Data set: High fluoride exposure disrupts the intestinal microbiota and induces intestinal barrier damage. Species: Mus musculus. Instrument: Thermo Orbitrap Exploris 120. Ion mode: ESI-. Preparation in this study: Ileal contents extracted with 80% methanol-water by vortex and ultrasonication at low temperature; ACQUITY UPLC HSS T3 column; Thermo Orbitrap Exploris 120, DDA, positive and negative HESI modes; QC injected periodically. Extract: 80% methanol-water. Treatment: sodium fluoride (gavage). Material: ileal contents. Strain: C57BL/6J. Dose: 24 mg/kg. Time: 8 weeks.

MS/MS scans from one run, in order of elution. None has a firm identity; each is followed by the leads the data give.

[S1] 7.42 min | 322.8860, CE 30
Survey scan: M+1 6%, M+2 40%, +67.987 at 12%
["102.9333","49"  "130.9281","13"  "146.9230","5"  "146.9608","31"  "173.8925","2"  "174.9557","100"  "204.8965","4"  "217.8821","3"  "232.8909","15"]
Likely inorganic or metal-containing ion.

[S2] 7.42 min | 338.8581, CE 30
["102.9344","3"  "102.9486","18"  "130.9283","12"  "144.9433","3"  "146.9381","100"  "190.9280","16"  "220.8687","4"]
Likely inorganic or metal-containing ion.

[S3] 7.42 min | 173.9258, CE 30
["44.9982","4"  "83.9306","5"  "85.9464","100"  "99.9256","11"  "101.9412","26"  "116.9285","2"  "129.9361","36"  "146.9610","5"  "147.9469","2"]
Likely inorganic or metal-containing ion.

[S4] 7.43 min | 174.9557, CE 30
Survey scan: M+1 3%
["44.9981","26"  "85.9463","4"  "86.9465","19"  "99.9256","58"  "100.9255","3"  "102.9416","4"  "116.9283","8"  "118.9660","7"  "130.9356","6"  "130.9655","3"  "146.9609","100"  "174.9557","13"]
Likely inorganic or metal-containing ion.

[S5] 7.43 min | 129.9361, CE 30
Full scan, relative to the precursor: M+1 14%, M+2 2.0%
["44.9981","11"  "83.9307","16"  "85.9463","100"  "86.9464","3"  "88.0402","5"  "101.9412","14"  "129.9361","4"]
Likely inorganic or metal-containing ion.

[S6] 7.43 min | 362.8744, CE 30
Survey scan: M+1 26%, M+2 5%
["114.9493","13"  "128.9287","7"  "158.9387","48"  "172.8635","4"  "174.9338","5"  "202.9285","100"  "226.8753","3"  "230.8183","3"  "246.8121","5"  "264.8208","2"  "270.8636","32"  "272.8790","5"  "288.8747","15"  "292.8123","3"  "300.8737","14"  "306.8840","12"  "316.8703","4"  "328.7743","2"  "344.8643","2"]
Likely inorganic or metal-containing ion.

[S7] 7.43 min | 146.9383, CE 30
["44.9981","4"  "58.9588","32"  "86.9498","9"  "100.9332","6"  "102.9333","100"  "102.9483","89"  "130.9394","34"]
Likely inorganic or metal-containing ion. The spectrum may be mixed.

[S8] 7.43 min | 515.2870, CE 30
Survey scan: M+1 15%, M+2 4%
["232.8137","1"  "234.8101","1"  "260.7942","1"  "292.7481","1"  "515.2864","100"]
Ion formula probably C26H44NO7S-. The selected precursor is its M+1 isotope peak.

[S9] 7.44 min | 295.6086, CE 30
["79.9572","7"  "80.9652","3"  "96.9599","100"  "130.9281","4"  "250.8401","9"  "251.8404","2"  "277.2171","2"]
Likely multiply charged ion. Another ion of the same compound would help confirm this.

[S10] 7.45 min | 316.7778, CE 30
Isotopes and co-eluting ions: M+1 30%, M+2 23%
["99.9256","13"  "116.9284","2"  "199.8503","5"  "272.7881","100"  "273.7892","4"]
Likely inorganic or metal-containing ion.

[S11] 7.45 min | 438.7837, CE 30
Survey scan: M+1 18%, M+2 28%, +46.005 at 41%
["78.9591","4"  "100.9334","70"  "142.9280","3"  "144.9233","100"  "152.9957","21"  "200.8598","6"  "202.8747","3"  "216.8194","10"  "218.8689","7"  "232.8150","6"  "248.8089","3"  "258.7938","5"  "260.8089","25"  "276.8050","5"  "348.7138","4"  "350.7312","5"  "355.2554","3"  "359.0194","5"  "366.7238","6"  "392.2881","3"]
Likely inorganic or metal-containing ion.

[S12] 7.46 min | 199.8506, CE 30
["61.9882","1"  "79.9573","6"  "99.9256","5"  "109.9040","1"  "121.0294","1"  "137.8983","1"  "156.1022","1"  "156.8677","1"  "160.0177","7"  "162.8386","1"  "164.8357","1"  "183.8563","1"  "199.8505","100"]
Likely inorganic or metal-containing ion.

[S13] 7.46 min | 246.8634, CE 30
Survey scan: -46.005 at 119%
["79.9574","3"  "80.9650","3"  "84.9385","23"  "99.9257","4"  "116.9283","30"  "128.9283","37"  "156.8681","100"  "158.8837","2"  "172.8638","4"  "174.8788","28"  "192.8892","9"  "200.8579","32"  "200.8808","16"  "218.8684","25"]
Likely inorganic or metal-containing ion.

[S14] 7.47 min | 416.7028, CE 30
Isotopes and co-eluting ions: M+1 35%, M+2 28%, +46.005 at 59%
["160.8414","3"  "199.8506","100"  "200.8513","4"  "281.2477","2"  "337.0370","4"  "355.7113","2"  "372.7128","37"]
Likely inorganic or metal-containing ion.

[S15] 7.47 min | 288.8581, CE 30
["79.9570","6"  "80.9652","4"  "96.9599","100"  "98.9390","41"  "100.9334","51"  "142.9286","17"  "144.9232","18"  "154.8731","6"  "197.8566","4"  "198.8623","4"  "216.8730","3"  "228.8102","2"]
Likely inorganic or metal-containing ion. The spectrum may be mixed.

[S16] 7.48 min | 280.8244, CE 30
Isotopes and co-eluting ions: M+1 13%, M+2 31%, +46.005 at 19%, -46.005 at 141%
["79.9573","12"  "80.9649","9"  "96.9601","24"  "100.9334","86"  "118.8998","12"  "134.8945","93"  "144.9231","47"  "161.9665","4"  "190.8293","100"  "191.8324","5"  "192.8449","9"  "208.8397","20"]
Likely inorganic or metal-containing ion.

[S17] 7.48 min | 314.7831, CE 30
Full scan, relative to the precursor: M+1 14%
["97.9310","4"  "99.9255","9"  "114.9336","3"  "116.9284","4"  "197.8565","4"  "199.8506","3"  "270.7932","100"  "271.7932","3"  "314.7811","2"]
Likely inorganic or metal-containing ion.

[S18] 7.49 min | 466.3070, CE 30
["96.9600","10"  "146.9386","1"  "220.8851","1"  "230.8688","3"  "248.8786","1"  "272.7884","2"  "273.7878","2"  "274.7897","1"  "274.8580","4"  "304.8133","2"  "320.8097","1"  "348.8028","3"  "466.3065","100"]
Ion formula C27H45O4S-; adduct and structure open. The selected precursor is its M+1 isotope peak.

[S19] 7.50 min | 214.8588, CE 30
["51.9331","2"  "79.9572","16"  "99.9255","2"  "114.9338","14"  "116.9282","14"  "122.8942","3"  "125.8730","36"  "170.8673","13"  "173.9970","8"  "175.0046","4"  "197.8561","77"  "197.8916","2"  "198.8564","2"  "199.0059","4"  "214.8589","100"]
Likely inorganic or metal-containing ion.
